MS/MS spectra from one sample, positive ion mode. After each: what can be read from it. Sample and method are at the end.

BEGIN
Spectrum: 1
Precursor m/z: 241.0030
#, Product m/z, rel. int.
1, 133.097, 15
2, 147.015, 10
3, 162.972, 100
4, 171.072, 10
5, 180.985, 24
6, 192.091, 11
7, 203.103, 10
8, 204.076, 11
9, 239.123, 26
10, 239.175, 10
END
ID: Likely inorganic or metal-containing ion. A better scan would help confirm this. Retention time: 3.6 min.

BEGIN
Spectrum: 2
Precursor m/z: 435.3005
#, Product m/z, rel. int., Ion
1, 289.213, 16, 
2, 348.228, 52, C19H35KNO2+ (loss of C4H9NO)
3, 349.233, 24, 
4, 361.233, 12, 
5, 380.219, 27, 
6, 389.228, 100, 
7, 390.231, 51, 
8, 402.251, 12, 
9, 418.266, 16, 
10, 433.291, 32, 
END
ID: Ion formula probably C23H44KN2O3+. This ion alone may not settle the call. Retention time: 7.8 min.

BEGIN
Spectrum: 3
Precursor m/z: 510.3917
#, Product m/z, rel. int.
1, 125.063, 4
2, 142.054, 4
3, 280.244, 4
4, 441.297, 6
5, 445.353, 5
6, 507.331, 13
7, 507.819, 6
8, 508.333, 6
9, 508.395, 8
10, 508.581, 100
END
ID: Ion formula probably C26H57NO6P+. Retention time: 10.9 min.

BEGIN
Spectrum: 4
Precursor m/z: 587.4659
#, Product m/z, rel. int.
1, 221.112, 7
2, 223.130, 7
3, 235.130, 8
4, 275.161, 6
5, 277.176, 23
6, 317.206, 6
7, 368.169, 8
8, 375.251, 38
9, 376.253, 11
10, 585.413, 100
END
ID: Ion formula probably C35H64NaO5+. This ion alone may not settle the call. Retention time: 11.0 min.

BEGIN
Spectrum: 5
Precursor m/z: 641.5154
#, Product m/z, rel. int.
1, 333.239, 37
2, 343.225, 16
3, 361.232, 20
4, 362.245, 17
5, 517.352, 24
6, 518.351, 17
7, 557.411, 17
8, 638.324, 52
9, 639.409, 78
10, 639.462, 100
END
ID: Ion formula probably C41H69O5+. Retention time: 11.2 min.

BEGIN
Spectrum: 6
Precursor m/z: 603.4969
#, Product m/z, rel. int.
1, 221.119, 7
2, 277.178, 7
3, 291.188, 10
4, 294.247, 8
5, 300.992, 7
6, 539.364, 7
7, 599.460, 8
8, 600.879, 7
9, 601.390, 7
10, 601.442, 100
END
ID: Ion formula probably C38H67O5+. Retention time: 11.8 min.

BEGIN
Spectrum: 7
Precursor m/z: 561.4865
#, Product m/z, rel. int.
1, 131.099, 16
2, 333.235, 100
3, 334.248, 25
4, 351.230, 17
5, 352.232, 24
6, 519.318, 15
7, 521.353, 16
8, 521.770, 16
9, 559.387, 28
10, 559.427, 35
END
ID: Ion formula probably C34H66NaO4+. This ion alone may not settle the call. Retention time: 12.2 min.

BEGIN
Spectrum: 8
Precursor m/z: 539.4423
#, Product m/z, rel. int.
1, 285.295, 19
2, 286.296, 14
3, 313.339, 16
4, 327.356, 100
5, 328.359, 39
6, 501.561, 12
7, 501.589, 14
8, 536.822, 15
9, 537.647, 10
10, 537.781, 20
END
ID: Ion formula probably C34H60NaO3+. This ion alone may not settle the call. Some main peaks are unassigned, so the spectrum may be mixed. Retention time: 12.3 min.

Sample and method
Organism: Cyanobacteria
MS platform: maXis
Preparation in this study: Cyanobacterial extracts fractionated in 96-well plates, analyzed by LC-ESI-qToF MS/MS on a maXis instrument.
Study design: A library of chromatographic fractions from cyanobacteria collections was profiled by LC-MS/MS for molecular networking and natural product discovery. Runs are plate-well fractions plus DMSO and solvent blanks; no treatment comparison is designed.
Run details: method: LC-ESI-qToF MS/MS, maXis
Study: Cyanobacteria
Repository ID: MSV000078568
